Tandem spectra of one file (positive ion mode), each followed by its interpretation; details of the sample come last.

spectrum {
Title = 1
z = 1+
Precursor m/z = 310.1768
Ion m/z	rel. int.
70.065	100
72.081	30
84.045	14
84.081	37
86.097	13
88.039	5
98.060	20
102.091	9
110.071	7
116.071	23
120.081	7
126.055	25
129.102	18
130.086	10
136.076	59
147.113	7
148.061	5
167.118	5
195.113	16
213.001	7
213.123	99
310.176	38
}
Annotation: [M+H]+ of C15H23N3O4; probably Pro-Pro-Pro, O=C(O)C1CCCN1C(=O)C1CCCN1C(=O)C1CCCN1 or a near isomer. Class: Polypeptides. Retention time: 23 s.
Possible structures for C15H23N3O4 [M+H]+ (probability): 0.71 Pro-Pro-Pro, O=C(O)C1CCCN1C(=O)C1CCCN1C(=O)C1CCCN1; 0.29 other
Peak formulas, by exact mass: m/z 70.065 C4H8N+; m/z 72.081 C4H10N+; m/z 84.045 C4H6NO+; m/z 84.081 C5H10N+; m/z 86.097 C5H12N+; m/z 88.039 C3H6NO2+; m/z 98.060 C5H8NO+; m/z 102.091 C5H12NO+; m/z 110.071 C5H8N3+; m/z 116.071 C5H10NO2+; m/z 120.081 C8H10N+; m/z 126.055 C6H8NO2+; m/z 129.102 C6H13N2O+; m/z 130.086 C6H12NO2+; m/z 136.076 C8H10NO+; m/z 147.113 C6H15N2O2+; m/z 148.061 C5H10NO4+; m/z 167.118 C9H15N2O+; m/z 195.113 C10H15N2O2+; m/z 213.123 C10H17N2O3+ (loss of C5H7NO); m/z 310.176 precursor

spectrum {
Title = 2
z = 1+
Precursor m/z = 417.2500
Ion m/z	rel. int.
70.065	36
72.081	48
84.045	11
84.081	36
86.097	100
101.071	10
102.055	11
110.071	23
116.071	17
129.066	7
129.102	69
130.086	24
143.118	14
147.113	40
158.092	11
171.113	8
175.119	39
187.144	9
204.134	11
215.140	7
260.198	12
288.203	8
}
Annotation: Small ions: 158.092 C6H12N3O2+, 147.113 C6H15N2O2+, 143.118 C7H15N2O+, 130.086 C6H12NO2+, 129.102 C6H13N2O+, 129.066 C5H9N2O2+, 116.071 C5H10NO2+, 110.071 C5H8N3+, 102.055 C4H8NO2+, 101.071 C4H9N2O+, 86.097 C5H12N+, 84.081 C5H10N+, 84.045 C4H6NO+, 72.081 C4H10N+, 70.065 C4H8N+. Often a marker: 110.071 (histidine immonium), 86.097 (leucine or isoleucine immonium), 84.081 (lysine or pipecolate immonium); isomers are possible. Candidate ion formulas, none certain: C22H33N4O4+ (score 0.21, explains 97%). Retention time: 24 s.

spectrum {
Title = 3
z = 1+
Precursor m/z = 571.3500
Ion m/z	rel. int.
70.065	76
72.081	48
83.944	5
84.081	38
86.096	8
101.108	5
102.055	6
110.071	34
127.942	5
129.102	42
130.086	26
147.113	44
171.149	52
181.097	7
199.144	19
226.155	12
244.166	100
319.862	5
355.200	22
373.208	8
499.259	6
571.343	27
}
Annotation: Small ions: 171.149 C9H19N2O+, 147.113 C6H15N2O2+, 130.086 C6H12NO2+, 129.102 C6H13N2O+, 110.071 C5H8N3+, 102.055 C4H8NO2+, 86.096 C5H12N+, 84.081 C5H10N+, 72.081 C4H10N+, 70.065 C4H8N+. Often a marker: 110.071 (histidine immonium), 84.081 (lysine or pipecolate immonium), 70.065 (proline immonium); isomers are possible. Retention time: 25 s.

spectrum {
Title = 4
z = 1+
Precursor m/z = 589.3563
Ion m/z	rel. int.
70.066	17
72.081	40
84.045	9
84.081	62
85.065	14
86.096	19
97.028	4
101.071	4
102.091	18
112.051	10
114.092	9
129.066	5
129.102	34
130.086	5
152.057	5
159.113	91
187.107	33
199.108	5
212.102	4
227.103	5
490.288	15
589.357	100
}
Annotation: Ion formula probably C26H49N6O9+. This ion alone may not settle the call. Retention time: 25 s.
Peak formulas, by exact mass: m/z 70.066 C4H8N+; m/z 72.081 C4H10N+; m/z 84.045 C4H6NO+; m/z 84.081 C5H10N+; m/z 85.065 C5H9O+; m/z 86.096 C5H12N+; m/z 97.028 C5H5O2+; m/z 101.071 C4H9N2O+; m/z 102.091 C5H12NO+; m/z 112.051 C4H6N3O+; m/z 114.092 C6H12NO+; m/z 129.066 C5H9N2O2+; m/z 129.102 C6H13N2O+; m/z 130.086 C6H12NO2+; m/z 152.057 C5H6N5O+; m/z 159.113 C7H15N2O2+; m/z 187.107 C8H15N2O3+; m/z 199.108 C9H15N2O3+; m/z 212.102 C9H14N3O3+; m/z 490.288 C21H40N5O8+ (loss of C5H9NO); m/z 589.357 precursor

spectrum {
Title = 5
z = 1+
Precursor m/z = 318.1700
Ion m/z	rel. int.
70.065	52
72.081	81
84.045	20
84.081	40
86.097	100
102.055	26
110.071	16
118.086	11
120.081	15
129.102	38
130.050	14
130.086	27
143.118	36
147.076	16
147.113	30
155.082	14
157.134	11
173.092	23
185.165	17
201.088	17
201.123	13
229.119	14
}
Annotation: Small ions: 157.134 C8H17N2O+, 155.082 C7H11N2O2+, 147.113 C6H15N2O2+, 143.118 C7H15N2O+, 130.086 C6H12NO2+, 130.050 C5H8NO3+, 129.102 C6H13N2O+, 120.081 C8H10N+, 118.086 C5H12NO2+, 110.071 C5H8N3+, 102.055 C4H8NO2+, 86.097 C5H12N+, 84.081 C5H10N+, 84.045 C4H6NO+, 72.081 C4H10N+, 70.065 C4H8N+. Often a marker: 120.081 (phenylalanine immonium), 110.071 (histidine immonium), 86.097 (leucine or isoleucine immonium); isomers are possible. Retention time: 25 s.

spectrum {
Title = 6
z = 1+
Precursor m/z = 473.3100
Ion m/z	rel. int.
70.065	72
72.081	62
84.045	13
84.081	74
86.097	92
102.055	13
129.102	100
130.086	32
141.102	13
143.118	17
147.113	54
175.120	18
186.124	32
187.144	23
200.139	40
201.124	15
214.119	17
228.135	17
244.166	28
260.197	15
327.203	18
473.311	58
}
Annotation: Ion C21H41N6O6+, likely [M+H]+ of C21H40N6O6; structure open. Retention time: 26 s.
Peak formulas, by exact mass: m/z 70.065 C4H8N+; m/z 72.081 C4H10N+; m/z 84.045 C4H6NO+; m/z 84.081 C5H10N+; m/z 86.097 C5H12N+; m/z 102.055 C4H8NO2+; m/z 129.102 C6H13N2O+; m/z 130.086 C6H12NO2+; m/z 141.102 C7H13N2O+; m/z 143.118 C7H15N2O+; m/z 147.113 C6H15N2O2+; m/z 175.120 C6H15N4O2+; m/z 186.124 C8H16N3O2+; m/z 187.144 C9H19N2O2+; m/z 200.139 C9H18N3O2+; m/z 201.124 C9H17N2O3+; m/z 214.119 C9H16N3O3+; m/z 228.135 C10H18N3O3+; m/z 244.166 C11H22N3O3+; m/z 260.197 C12H26N3O3+; m/z 327.203 C15H27N4O4+; m/z 473.311 precursor

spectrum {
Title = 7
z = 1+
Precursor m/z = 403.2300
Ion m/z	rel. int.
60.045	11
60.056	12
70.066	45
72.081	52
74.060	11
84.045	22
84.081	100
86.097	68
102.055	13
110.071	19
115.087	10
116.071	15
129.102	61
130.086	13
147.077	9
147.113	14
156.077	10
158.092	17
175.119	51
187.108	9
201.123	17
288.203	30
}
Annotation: Ion C16H31N6O6+, likely [M+H]+ of C16H30N6O6; structure open. Class: Polypeptides. Retention time: 26 s.
Possible structures for C16H30N6O6 [M+H]+ (probability): 0.30 aspartylleucylarginine, CC(C)CC(NC(=O)C(N)CC(=O)O)C(=O)NC(CCCN=C(N)N)C(=O)O; 0.25 Asp-Ile-Arg, CCC(C)C(NC(=O)C(N)CC(=O)O)C(=O)NC(CCCN=C(N)N)C(=O)O; 0.45 other
Peak formulas, by exact mass: m/z 60.045 C2H6NO+; m/z 70.066 C4H8N+; m/z 72.081 C4H10N+; m/z 74.060 C3H8NO+; m/z 84.045 C4H6NO+; m/z 84.081 C5H10N+; m/z 86.097 C5H12N+; m/z 102.055 C4H8NO2+; m/z 110.071 C5H8N3+; m/z 115.087 C5H11N2O+; m/z 116.071 C5H10NO2+; m/z 129.102 C6H13N2O+; m/z 130.086 C6H12NO2+; m/z 147.077 C5H11N2O3+; m/z 147.113 C6H15N2O2+; m/z 156.077 C6H10N3O2+; m/z 158.092 C6H12N3O2+; m/z 175.119 C6H15N4O2+; m/z 187.108 C8H15N2O3+; m/z 201.123 C9H17N2O3+; m/z 288.203 C12H26N5O3+

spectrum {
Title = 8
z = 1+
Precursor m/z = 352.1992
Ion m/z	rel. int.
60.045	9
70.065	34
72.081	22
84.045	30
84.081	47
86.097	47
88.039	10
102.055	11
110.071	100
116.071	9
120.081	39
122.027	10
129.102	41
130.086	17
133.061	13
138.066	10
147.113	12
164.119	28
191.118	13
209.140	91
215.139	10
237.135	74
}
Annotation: Ion formula probably C16H26N5O4+. This scan alone may not settle the call. Retention time: 26 s.
Possible structures for C16H25N5O4 [M+H]+ (probability): 0.16 CC(C)C(NC(=O)C1CCCN1C(=O)C(N)Cc1cnc[nH]1)C(=O)O; 0.04 CC(C)C(NC(=O)C(Cc1cnc[nH]1)NC(=O)C1CCCN1)C(=O)O; 0.80 other
Peak formulas, by exact mass: m/z 60.045 C2H6NO+; m/z 70.065 C4H8N+; m/z 72.081 C4H10N+; m/z 84.045 C4H6NO+; m/z 84.081 C5H10N+; m/z 86.097 C5H12N+; m/z 88.039 C3H6NO2+; m/z 102.055 C4H8NO2+; m/z 110.071 C5H8N3+; m/z 116.071 C5H10NO2+; m/z 120.081 C8H10N+; m/z 129.102 C6H13N2O+; m/z 130.086 C6H12NO2+; m/z 133.061 C4H9N2O3+; m/z 138.066 C6H8N3O+; m/z 147.113 C6H15N2O2+; m/z 164.119 C9H14N3+; m/z 191.118 C11H15N2O+; m/z 209.140 C10H17N4O+; m/z 215.139 C10H19N2O3+; m/z 237.135 C11H17N4O2+

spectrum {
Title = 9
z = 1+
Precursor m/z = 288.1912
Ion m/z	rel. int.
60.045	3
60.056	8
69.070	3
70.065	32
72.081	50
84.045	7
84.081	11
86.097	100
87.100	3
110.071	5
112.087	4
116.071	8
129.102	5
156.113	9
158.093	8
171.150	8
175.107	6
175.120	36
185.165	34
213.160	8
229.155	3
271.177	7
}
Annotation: Ion formula probably C13H26N3O4+. This scan alone may not settle the call. Retention time: 27 s.
Peak formulas, by exact mass: m/z 70.065 C4H8N+; m/z 72.081 C4H10N+; m/z 84.045 C4H6NO+; m/z 84.081 C5H10N+; m/z 86.097 C5H12N+; m/z 110.071 C5H8N3+; m/z 112.087 C5H10N3+; m/z 116.071 C5H10NO2+; m/z 129.102 C6H13N2O+; m/z 156.113 C7H14N3O+; m/z 158.093 C6H12N3O2+; m/z 171.150 C9H19N2O+; m/z 175.107 C7H15N2O3+; m/z 185.165 C10H21N2O+; m/z 213.160 C11H21N2O2+ (loss of C2H5NO2)

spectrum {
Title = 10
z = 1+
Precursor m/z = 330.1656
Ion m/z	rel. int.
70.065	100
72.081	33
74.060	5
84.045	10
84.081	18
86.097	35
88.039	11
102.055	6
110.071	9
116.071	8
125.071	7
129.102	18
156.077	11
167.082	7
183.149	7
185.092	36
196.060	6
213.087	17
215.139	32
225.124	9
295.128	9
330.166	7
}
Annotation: Tentatively Asp-Pro-Val, CC(C)C(NC(=O)C1CCCN1C(=O)C(N)CC(=O)O)C(=O)O or a related isomer (C14H23N3O6, [M+H]+). Class: Carboxylic acids and derivatives. Retention time: 27 s.
Possible structures for C14H23N3O6 [M+H]+ (probability): 0.64 Asp-Pro-Val, CC(C)C(NC(=O)C1CCCN1C(=O)C(N)CC(=O)O)C(=O)O; 0.36 other
Peak formulas, by exact mass: m/z 70.065 C4H8N+; m/z 72.081 C4H10N+; m/z 74.060 C3H8NO+; m/z 84.045 C4H6NO+; m/z 84.081 C5H10N+; m/z 86.097 C5H12N+; m/z 88.039 C3H6NO2+; m/z 102.055 C4H8NO2+; m/z 110.071 C5H8N3+; m/z 116.071 C5H10NO2+; m/z 125.071 C6H9N2O+; m/z 129.102 C6H13N2O+; m/z 156.077 C6H10N3O2+; m/z 167.082 C8H11N2O2+; m/z 183.149 C10H19N2O+; m/z 185.092 C8H13N2O3+; m/z 196.060 C9H10NO4+; m/z 213.087 C9H13N2O4+; m/z 215.139 C10H19N2O3+; m/z 225.124 C11H17N2O3+; m/z 295.128 C14H19N2O5+ (loss of H2O + NH3); m/z 330.166 precursor

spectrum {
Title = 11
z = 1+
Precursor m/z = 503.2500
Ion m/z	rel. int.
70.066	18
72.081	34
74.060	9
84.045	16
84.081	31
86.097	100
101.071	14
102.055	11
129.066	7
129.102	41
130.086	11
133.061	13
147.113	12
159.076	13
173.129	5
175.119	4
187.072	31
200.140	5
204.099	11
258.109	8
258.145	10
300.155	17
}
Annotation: Small ions: 159.076 C6H11N2O3+, 147.113 C6H15N2O2+, 130.086 C6H12NO2+, 129.102 C6H13N2O+, 102.055 C4H8NO2+, 101.071 C4H9N2O+, 86.097 C5H12N+, 84.081 C5H10N+, 84.045 C4H6NO+, 74.060 C3H8NO+, 72.081 C4H10N+, 70.066 C4H8N+. Often a marker: 86.097 (leucine or isoleucine immonium), 84.081 (lysine or pipecolate immonium), 84.045 (glutamate or glutamine fragment); isomers are possible. Candidate ion formulas, none certain: C25H35N4O7+ (score 0.17, explains 100%). Retention time: 27 s.

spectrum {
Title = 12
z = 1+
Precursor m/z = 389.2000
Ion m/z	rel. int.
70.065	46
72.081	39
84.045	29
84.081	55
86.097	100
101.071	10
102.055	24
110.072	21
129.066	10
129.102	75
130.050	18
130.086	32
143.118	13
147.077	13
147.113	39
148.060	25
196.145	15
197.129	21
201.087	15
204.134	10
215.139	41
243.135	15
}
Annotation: Small ions: 147.113 C6H15N2O2+, 147.077 C5H11N2O3+, 143.118 C7H15N2O+, 130.086 C6H12NO2+, 130.050 C5H8NO3+, 129.102 C6H13N2O+, 129.066 C5H9N2O2+, 110.072 C5H8N3+, 102.055 C4H8NO2+, 101.071 C4H9N2O+, 86.097 C5H12N+, 84.081 C5H10N+, 84.045 C4H6NO+, 72.081 C4H10N+, 70.065 C4H8N+. Often a marker: 110.072 (histidine immonium), 86.097 (leucine or isoleucine immonium), 84.081 (lysine or pipecolate immonium); isomers are possible. Candidate ion formulas, none certain: C14H30N4NaO7+ (score 0.11, explains 100%). Retention time: 27 s.

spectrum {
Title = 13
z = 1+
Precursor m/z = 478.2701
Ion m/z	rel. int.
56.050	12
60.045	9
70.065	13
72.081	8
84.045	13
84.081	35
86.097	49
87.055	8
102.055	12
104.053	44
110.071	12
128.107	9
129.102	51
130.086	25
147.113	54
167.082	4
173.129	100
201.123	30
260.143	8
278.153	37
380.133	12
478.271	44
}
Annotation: Ion C20H40N5O6S+, likely [M+H]+ of C20H39N5O6S; structure open. Class: Polypeptides. Retention time: 27 s.
Possible structures for C20H39N5O6S [M+H]+ (probability): 0.06 CCC(C)C(NC(=O)C(N)CO)C(=O)NC(CCSC)C(=O)NC(CCCCN)C(=O)O (in silico); 0.04 CSCCC(NC(=O)C(CC(C)C)NC(=O)C(N)CO)C(=O)NC(CCCCN)C(=O)O (in silico); 0.90 other
Peak formulas, by exact mass: m/z 56.050 C3H6N+; m/z 60.045 C2H6NO+; m/z 70.065 C4H8N+; m/z 72.081 C4H10N+; m/z 84.045 C4H6NO+; m/z 84.081 C5H10N+; m/z 86.097 C5H12N+; m/z 87.055 C3H7N2O+; m/z 102.055 C4H8NO2+; m/z 104.053 C4H10NS+; m/z 110.071 C5H8N3+; m/z 128.107 C7H14NO+; m/z 129.102 C6H13N2O+; m/z 130.086 C6H12NO2+; m/z 147.113 C6H15N2O2+; m/z 173.129 C8H17N2O2+; m/z 201.123 C9H17N2O3+; m/z 278.153 C11H24N3O3S+; m/z 478.271 precursor

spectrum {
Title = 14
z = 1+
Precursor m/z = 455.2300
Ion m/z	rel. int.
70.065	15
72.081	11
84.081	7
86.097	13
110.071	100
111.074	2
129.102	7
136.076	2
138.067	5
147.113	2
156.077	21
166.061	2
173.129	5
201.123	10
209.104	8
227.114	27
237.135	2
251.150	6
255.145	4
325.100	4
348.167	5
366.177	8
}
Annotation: Small ions: 156.077 C6H10N3O2+, 129.102 C6H13N2O+, 110.071 C5H8N3+, 86.097 C5H12N+, 84.081 C5H10N+, 72.081 C4H10N+, 70.065 C4H8N+. Often a marker: 110.071 (histidine immonium); isomers are possible. Retention time: 29 s.

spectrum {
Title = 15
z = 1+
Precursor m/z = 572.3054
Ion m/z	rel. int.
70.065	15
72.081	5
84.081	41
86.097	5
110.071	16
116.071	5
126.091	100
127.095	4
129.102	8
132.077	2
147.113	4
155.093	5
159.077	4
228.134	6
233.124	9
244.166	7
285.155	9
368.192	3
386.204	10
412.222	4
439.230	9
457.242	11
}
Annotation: Ion C24H42N7O9+, likely [M+H]+ of C24H41N7O9; structure open. Class: Polypeptides. This scan alone may not settle the call. Retention time: 30 s.
Possible structures for C24H41N7O9 [M+H]+ (probability): 0.15 CC(C)CC(N)C(=O)NC(CCC(N)=O)C(=O)NC(CCC(N)=O)C(=O)N1CCCC1C(=O)NC(CO)C(=O)O (in silico); 0.85 other
Peak formulas, by exact mass: m/z 70.065 C4H8N+; m/z 72.081 C4H10N+; m/z 84.081 C5H10N+; m/z 86.097 C5H12N+; m/z 110.071 C5H8N3+; m/z 116.071 C5H10NO2+; m/z 126.091 C7H12NO+; m/z 129.102 C6H13N2O+; m/z 147.113 C6H15N2O2+; m/z 155.093 C6H11N4O+; m/z 228.134 C10H18N3O3+; m/z 233.124 C8H17N4O4+; m/z 244.166 C11H22N3O3+; m/z 386.204 C16H28N5O6+; m/z 439.230 C19H31N6O6+

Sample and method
Source: Mus musculus
Instrument: Q Exactive
Study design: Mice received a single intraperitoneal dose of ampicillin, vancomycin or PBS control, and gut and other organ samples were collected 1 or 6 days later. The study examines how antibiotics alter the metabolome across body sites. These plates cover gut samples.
Extract: methanol-water (1:1)
Method: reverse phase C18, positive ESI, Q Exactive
Project: ABX 3D Mouse Plates 1-16
